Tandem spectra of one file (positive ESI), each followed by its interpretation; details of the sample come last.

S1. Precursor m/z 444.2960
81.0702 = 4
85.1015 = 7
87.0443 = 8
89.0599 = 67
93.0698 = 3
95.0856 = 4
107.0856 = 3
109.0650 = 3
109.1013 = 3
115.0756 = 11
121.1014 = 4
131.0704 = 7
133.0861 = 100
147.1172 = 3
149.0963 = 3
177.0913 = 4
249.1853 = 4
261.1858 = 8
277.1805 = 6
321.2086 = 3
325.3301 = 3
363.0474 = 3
Best ion formula, uncertain: C23H42NO7+. This ion alone may not settle the call. Estimated probability 0.51. Retention time: 10.0 min.
Fragment ions: m/z 81.0702 C6H9+; m/z 85.1015 C6H13+; m/z 87.0443 C4H7O2+; m/z 89.0599 C4H9O2+; m/z 95.0856 C7H11+; m/z 115.0756 C6H11O2+; m/z 121.1014 C9H13+; m/z 131.0704 C6H11O3+; m/z 133.0861 C6H13O3+; m/z 249.1853 C16H25O2+

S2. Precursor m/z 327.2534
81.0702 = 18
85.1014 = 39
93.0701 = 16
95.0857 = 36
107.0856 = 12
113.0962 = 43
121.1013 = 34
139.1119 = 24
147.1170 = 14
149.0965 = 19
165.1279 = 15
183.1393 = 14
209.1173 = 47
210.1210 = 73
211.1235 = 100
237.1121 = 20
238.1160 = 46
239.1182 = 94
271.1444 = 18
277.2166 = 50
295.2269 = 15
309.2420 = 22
Ion C19H35O4+, likely [M+H]+ of C19H34O4; structure open. Much of the strong signal is not assigned to this ion. Retention time: 10.0 min.

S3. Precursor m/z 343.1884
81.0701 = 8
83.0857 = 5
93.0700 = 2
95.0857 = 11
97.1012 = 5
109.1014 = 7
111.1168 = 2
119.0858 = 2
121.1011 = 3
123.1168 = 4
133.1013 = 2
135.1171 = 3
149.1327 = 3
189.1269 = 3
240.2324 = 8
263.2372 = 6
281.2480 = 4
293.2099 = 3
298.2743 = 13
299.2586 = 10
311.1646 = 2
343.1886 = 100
Ion formula C19H28NaO4+; adduct and structure open. This ion alone may not settle the call. Estimated probability 0.98. Retention time: 10.2 min.
Fragment ions: m/z 81.0701 C6H9+; m/z 83.0857 C6H11+; m/z 93.0700 C7H9+; m/z 95.0857 C7H11+; m/z 97.1012 C7H13+; m/z 109.1014 C8H13+; m/z 111.1168 C8H15+; m/z 119.0858 C9H11+; m/z 121.1011 C9H13+; m/z 123.1168 C9H15+; m/z 133.1013 C10H13+; m/z 135.1171 C10H15+; m/z 149.1327 C11H17+; m/z 189.1269 C13H17O+; m/z 343.1886 precursor

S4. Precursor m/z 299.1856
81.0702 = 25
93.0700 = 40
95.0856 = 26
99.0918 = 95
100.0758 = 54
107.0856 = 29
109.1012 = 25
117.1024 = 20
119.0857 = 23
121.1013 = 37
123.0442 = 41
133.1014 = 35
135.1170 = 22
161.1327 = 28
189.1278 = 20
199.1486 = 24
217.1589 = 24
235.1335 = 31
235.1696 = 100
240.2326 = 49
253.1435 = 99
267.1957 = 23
Best ion formula, uncertain: C16H27O5+. Estimated probability 0.54. Retention time: 9.8 min.
Fragment ions: m/z 81.0702 C6H9+; m/z 93.0700 C7H9+; m/z 95.0856 C7H11+; m/z 107.0856 C8H11+; m/z 109.1012 C8H13+; m/z 119.0857 C9H11+; m/z 121.1013 C9H13+; m/z 123.0442 C7H7O2+; m/z 133.1014 C10H13+; m/z 135.1170 C10H15+; m/z 161.1327 C12H17+; m/z 189.1278 C13H17O+; m/z 199.1486 C15H19+; m/z 217.1589 C15H21O+ (CH6O4 lost); m/z 235.1335 C14H19O3+ (C2H8O2 lost); m/z 235.1696 C15H23O2+ (CH2O2 + H2O lost); m/z 253.1435 C14H21O4+ (C2H6O lost)

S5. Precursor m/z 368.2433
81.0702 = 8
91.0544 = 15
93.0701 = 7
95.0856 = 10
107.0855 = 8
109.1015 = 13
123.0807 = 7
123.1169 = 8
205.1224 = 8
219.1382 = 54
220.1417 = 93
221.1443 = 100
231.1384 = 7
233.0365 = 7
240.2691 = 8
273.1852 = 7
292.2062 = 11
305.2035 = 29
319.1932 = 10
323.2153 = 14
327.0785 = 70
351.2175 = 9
Ion C20H34NO5+, likely [M+NH4]+ of C20H30O5; structure open. Much of the strong signal is not assigned to this ion. Retention time: 10.1 min.

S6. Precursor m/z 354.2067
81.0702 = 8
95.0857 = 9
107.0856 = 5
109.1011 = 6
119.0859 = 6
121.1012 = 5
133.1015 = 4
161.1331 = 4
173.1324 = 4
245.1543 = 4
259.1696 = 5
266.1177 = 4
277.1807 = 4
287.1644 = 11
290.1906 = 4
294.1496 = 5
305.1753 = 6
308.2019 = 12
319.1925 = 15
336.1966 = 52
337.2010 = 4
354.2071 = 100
Best ion formula, uncertain: C22H28NO3+. A better scan would help confirm this. Estimated probability 0.82. Retention time: 10.1 min.
Fragment ions: m/z 81.0702 C6H9+; m/z 95.0857 C7H11+; m/z 107.0856 C8H11+; m/z 109.1011 C8H13+; m/z 119.0859 C9H11+; m/z 121.1012 C9H13+; m/z 133.1015 C10H13+; m/z 161.1331 C12H17+; m/z 173.1324 C13H17+; m/z 245.1543 C16H21O2+; m/z 259.1696 C17H23O2+ (C5H5NO lost); m/z 266.1177 C17H16NO2+ (C5H12O lost); m/z 277.1807 C17H25O3+ (C5H3N lost); m/z 287.1644 C18H23O3+ (C4H5N lost); m/z 290.1906 C21H24N+ (CH2O2 + H2O lost); m/z 294.1496 C19H20NO2+ (C3H8O lost); m/z 308.2019 C21H26NO+ (CH2O2 lost); m/z 319.1925 C22H25NO+•; m/z 336.1966 C22H26NO2+ (H2O lost); m/z 354.2071 precursor

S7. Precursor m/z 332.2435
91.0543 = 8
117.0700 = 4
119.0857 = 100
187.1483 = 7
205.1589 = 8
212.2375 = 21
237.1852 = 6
Ion formula C17H34NO5+; adduct and structure open. A better scan would help confirm this. Estimated probability 0.97. Retention time: 9.9 min.
Fragment ions: m/z 91.0543 C7H7+; m/z 117.0700 C9H9+; m/z 119.0857 C9H11+; m/z 187.1483 C14H19+; m/z 205.1589 C14H21O+; m/z 212.2375 C14H30N+; m/z 237.1852 C15H25O2+ (C2H9NO3 lost)

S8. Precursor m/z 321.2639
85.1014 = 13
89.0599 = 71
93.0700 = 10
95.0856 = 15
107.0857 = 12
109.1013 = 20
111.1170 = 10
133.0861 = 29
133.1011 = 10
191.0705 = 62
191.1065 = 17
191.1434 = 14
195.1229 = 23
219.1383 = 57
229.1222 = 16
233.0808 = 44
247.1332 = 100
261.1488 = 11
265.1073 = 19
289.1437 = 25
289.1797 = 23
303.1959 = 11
Ion formula C17H37O5+; adduct and structure open. A better scan would help confirm this. Much of the strong signal is not assigned to this ion. Retention time: 9.9 min.

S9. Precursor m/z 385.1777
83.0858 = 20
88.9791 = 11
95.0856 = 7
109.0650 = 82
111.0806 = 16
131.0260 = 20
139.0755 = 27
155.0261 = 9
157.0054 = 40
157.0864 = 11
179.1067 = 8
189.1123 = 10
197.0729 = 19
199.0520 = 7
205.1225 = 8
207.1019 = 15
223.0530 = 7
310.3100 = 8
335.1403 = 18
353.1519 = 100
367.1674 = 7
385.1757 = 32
Neutral losses: CH4O to 353.1519. Tentative formulas, best first: C19H30O6P+ (score 0.81, explains 94%). The first would be C19H29O6P as [M+H]+. Assuming C19H30O6P+: assigned ions: 367.1674 C19H28O5P+, 353.1519 C18H26O5P+, 335.1403 C18H24O4P+, 223.0530 C11H12O3P+, 207.1019 C12H15O3+, 205.1225 C13H17O2+, 199.0520 C9H12O3P+, 179.1067 C11H15O2+, 157.0864 C8H13O3+, 157.0054 C6H6O3P+, 139.0755 C8H11O2+, 111.0806 C7H11O+, 109.0650 C7H9O+, 95.0856 C7H11+, 83.0858 C6H11+. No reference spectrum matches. Retention time: 10.1 min.

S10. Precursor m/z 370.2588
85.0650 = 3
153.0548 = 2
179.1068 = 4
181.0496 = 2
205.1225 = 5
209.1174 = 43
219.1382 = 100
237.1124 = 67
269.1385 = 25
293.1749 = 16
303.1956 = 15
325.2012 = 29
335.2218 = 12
Ion C20H36NO5+, likely [M+NH4]+ of C20H32O5; structure open. Much of the strong signal is not assigned to this ion. Retention time: 10.0 min.

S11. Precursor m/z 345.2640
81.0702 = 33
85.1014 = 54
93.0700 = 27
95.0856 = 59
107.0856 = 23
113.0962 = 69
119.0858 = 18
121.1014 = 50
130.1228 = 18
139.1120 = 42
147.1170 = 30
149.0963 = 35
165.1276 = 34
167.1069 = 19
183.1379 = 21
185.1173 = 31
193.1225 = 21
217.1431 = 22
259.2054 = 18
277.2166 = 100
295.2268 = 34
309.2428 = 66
Tentatively the lipid FA 18:1;O3 methyl ester (C19H36O5, [M+H]+). Estimated probability 0.54. Retention time: 10.0 min.
Fragment ions: m/z 81.0702 C6H9+; m/z 85.1014 C6H13+; m/z 93.0700 C7H9+; m/z 95.0856 C7H11+; m/z 107.0856 C8H11+; m/z 113.0962 C7H13O+; m/z 119.0858 C9H11+; m/z 121.1014 C9H13+; m/z 139.1120 C9H15O+; m/z 147.1170 C11H15+; m/z 149.0963 C10H13O+; m/z 165.1276 C11H17O+; m/z 167.1069 C10H15O2+; m/z 183.1379 C11H19O2+; m/z 185.1173 C10H17O3+; m/z 217.1431 C11H21O4+; m/z 259.2054 C18H27O+ (CH10O4 lost); m/z 277.2166 C18H29O2+ (CH8O3 lost); m/z 295.2268 C18H31O3+ (CH6O2 lost); m/z 309.2428 C19H33O3+ (2 H2O lost)

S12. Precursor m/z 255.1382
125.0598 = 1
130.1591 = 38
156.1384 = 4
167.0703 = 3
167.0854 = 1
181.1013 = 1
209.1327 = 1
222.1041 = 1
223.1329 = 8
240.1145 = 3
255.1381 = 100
Best ion formula, uncertain: C17H19O2+. This spectrum alone may not be enough to confirm it. Retention time: 10.2 min.

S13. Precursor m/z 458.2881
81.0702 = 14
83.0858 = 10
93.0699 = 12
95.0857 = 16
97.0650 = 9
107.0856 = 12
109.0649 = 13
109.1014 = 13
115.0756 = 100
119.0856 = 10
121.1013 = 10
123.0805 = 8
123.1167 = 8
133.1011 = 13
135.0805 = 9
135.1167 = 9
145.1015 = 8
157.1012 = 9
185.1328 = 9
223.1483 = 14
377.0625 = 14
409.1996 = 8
Fragments with one fitting formula: 157.1012 C12H13+, 145.1015 C11H13+, 135.1167 C10H15+, 135.0805 C9H11O+, 133.1011 C10H13+, 123.1167 C9H15+, 123.0805 C8H11O+, 121.1013 C9H13+, 119.0856 C9H11+, 115.0756 C6H11O2+, 109.1014 C8H13+, 109.0649 C7H9O+, 107.0856 C8H11+, 97.0650 C6H9O+, 95.0857 C7H11+, 93.0699 C7H9+, 83.0858 C6H11+, 81.0702 C6H9+. Tentative formulas, best first: C20H45NO8P+ (score 0.17, explains 95%). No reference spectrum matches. Retention time: 10.1 min.

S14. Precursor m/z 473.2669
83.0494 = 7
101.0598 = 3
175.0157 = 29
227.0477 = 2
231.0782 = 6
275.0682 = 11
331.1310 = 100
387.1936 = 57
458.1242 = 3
Fragments with one fitting formula: 83.0494 C5H7O+. Tentative formulas, best first: C24H42O7P+ (score 0.49, explains 89%). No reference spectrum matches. Retention time: 9.9 min.

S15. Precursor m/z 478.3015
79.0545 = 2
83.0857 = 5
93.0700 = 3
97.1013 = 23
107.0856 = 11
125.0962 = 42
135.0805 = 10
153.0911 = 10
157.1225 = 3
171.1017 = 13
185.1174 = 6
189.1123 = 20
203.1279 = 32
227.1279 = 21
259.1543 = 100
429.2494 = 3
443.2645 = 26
Best ion formula, uncertain: C23H44NO9+. Retention time: 9.9 min.
Fragment ions: m/z 83.0857 C6H11+; m/z 97.1013 C7H13+; m/z 107.0856 C8H11+; m/z 125.0962 C8H13O+; m/z 135.0805 C9H11O+; m/z 153.0911 C9H13O2+; m/z 171.1017 C9H15O3+; m/z 185.1174 C10H17O3+; m/z 189.1123 C9H17O4+; m/z 203.1279 C10H19O4+; m/z 227.1279 C12H19O4+; m/z 259.1543 C13H23O5+; m/z 443.2645 C23H39O8+ (H2O + NH3 lost)

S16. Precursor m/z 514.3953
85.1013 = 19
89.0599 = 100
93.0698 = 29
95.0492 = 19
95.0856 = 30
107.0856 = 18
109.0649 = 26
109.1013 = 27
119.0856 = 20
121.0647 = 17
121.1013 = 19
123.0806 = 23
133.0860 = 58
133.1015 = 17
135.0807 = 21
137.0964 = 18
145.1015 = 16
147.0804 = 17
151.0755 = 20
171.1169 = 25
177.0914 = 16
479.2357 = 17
[M+NH4]+ of C25H52O9; best candidate, uncertain: CCCCCCCCCOCCOCCOCCOCCOCCOCCOCCOCCO. Likely class: Organooxygen compounds. A better scan would help confirm this. Estimated probability 0.59. Retention time: 9.9 min.
Candidates for C25H52O9 [M+NH4]+, with the chance of each: CCCCCCCCCOCCOCCOCCOCCOCCOCCOCCOCCO 59%; other 41%
Fragment ions: m/z 85.1013 C6H13+; m/z 89.0599 C4H9O2+; m/z 93.0698 C7H9+; m/z 95.0492 C6H7O+; m/z 95.0856 C7H11+; m/z 107.0856 C8H11+; m/z 109.0649 C7H9O+; m/z 109.1013 C8H13+; m/z 119.0856 C9H11+; m/z 121.0647 C8H9O+; m/z 121.1013 C9H13+; m/z 123.0806 C8H11O+; m/z 133.0860 C6H13O3+; m/z 133.1015 C10H13+; m/z 135.0807 C9H11O+; m/z 137.0964 C9H13O+; m/z 145.1015 C11H13+; m/z 147.0804 C10H11O+; m/z 151.0755 C9H11O2+; m/z 171.1169 C13H15+; m/z 177.0914 C11H13O2+

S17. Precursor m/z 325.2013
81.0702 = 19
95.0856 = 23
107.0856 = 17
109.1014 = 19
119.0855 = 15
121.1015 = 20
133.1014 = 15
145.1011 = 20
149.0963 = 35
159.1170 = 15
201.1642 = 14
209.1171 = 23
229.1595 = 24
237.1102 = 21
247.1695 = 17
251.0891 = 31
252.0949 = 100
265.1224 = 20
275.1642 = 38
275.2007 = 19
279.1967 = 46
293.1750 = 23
Ion C18H29O5+, likely [M+H]+ of C18H28O5; structure open. Estimated probability 0.86. Retention time: 9.9 min.
Fragment ions: m/z 81.0702 C6H9+; m/z 95.0856 C7H11+; m/z 107.0856 C8H11+; m/z 109.1014 C8H13+; m/z 119.0855 C9H11+; m/z 121.1015 C9H13+; m/z 133.1014 C10H13+; m/z 145.1011 C11H13+; m/z 149.0963 C10H13O+; m/z 159.1170 C12H15+; m/z 201.1642 C15H21+; m/z 209.1171 C12H17O3+; m/z 229.1595 C16H21O+ (C2H8O4 lost); m/z 247.1695 C16H23O2+ (C2H6O3 lost); m/z 275.1642 C17H23O3+ (CH6O2 lost); m/z 279.1967 C17H27O3+ (CH2O2 lost); m/z 293.1750 C17H25O4+ (CH4O lost)

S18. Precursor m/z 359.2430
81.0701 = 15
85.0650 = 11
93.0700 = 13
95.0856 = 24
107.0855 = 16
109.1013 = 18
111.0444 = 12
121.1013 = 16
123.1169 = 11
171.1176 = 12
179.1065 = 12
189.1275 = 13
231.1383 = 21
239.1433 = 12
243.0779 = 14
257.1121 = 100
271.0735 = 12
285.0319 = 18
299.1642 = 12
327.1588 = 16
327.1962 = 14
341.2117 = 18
Ion formula C19H35O6+; adduct and structure open. This ion alone may not settle the call. Estimated probability 0.90. Retention time: 10.1 min.
Fragment ions: m/z 81.0701 C6H9+; m/z 85.0650 C5H9O+; m/z 93.0700 C7H9+; m/z 95.0856 C7H11+; m/z 107.0855 C8H11+; m/z 109.1013 C8H13+; m/z 111.0444 C6H7O2+; m/z 121.1013 C9H13+; m/z 123.1169 C9H15+; m/z 171.1176 C13H15+; m/z 179.1065 C11H15O2+; m/z 189.1275 C13H17O+

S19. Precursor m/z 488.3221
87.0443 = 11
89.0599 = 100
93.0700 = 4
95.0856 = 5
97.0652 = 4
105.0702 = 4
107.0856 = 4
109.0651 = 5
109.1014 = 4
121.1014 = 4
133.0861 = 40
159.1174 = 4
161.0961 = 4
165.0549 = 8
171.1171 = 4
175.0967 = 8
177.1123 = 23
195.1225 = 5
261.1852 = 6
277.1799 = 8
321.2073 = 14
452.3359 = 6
Best ion formula, uncertain: C25H46NO8+. Estimated probability 0.64. Retention time: 10.1 min.
Fragment ions: m/z 87.0443 C4H7O2+; m/z 89.0599 C4H9O2+; m/z 95.0856 C7H11+; m/z 97.0652 C6H9O+; m/z 107.0856 C8H11+; m/z 109.0651 C7H9O+; m/z 109.1014 C8H13+; m/z 133.0861 C6H13O3+; m/z 165.0549 C9H9O3+; m/z 171.1171 C13H15+; m/z 175.0967 C8H15O4+; m/z 177.1123 C8H17O4+; m/z 195.1225 C8H19O5+; m/z 261.1852 C17H25O2+

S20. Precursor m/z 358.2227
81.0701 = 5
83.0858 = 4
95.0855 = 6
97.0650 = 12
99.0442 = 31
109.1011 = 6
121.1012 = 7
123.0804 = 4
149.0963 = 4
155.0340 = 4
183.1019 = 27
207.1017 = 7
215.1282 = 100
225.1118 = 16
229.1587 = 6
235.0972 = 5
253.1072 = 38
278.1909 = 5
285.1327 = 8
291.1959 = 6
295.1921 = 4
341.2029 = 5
Best ion formula, uncertain: C18H32NO6+. Estimated probability 0.52. Retention time: 10.0 min.
Fragment ions: m/z 81.0701 C6H9+; m/z 83.0858 C6H11+; m/z 95.0855 C7H11+; m/z 97.0650 C6H9O+; m/z 99.0442 C5H7O2+; m/z 109.1011 C8H13+; m/z 121.1012 C9H13+; m/z 123.0804 C8H11O+; m/z 149.0963 C10H13O+; m/z 155.0340 C7H7O4+; m/z 183.1019 C10H15O3+; m/z 215.1282 C11H19O4+; m/z 225.1118 C12H17O4+; m/z 229.1587 C16H21O+; m/z 285.1327 C14H21O6+ (C4H11N lost)

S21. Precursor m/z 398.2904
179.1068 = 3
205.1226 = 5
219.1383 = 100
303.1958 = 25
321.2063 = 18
Best ion formula, uncertain: C22H40NO5+. A better scan would help confirm this. Much of the strong signal is not assigned to this ion. Retention time: 9.9 min.

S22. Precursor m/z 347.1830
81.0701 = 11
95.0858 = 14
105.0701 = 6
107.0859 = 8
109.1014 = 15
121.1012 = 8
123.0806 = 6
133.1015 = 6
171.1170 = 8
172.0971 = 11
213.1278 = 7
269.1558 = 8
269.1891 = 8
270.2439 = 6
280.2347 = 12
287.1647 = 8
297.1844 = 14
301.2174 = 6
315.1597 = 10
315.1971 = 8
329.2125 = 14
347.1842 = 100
Best ion formula, uncertain: C18H28NaO5+. A better scan would help confirm this. Estimated probability 0.73. Retention time: 10.0 min.
Fragment ions: m/z 81.0701 C6H9+; m/z 95.0858 C7H11+; m/z 105.0701 C8H9+; m/z 107.0859 C8H11+; m/z 109.1014 C8H13+; m/z 121.1012 C9H13+; m/z 123.0806 C8H11O+; m/z 133.1015 C10H13+; m/z 171.1170 C13H15+; m/z 213.1278 C15H17O+; m/z 287.1647 C18H23O3+ (H5NaO2 lost); m/z 347.1842 precursor

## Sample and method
Source given for the study: Ocean Environmental Samples
Mass spectrometer: Q Exactive
This injection: method: Q Exactive LC-MS
Study: 220420 PlumesBlooms EnvMetabOrbi
Accession: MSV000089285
